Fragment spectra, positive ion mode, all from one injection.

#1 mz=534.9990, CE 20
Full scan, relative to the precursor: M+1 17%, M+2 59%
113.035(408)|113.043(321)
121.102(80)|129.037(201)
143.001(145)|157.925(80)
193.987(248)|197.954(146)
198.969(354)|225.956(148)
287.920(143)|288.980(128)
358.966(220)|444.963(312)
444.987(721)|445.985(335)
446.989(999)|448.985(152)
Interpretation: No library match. Formula: undetermined. Neutral losses: C6H8O6 to 358.966. Small ions: 121.102 C9H13+. RT 0.3 min.

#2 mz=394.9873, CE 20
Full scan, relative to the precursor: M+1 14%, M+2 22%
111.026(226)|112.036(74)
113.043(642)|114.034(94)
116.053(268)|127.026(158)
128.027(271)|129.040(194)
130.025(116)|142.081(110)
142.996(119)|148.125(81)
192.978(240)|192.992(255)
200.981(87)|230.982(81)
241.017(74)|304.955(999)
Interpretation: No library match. Tentative formulas, best first: C10H12N4O7PS2+, score 0.13. Small ions: 142.996 C5H3O5+. RT 0.3 min.

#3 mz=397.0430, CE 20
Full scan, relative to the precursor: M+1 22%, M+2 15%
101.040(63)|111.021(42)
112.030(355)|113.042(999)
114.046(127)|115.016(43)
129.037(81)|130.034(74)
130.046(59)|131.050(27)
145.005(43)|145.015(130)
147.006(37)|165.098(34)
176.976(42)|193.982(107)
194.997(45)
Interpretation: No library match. Tentative formulas, best first: C14H13N4O8S+, score 0.09. RT 0.4 min.

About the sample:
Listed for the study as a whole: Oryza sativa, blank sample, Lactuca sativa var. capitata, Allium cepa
MS platform: Waters Xevo G2 Q-Tof
Sample: growth med: soil (promix and vermiculite); tissue: leaf, stem; cultivar: Fresh red
Dataset: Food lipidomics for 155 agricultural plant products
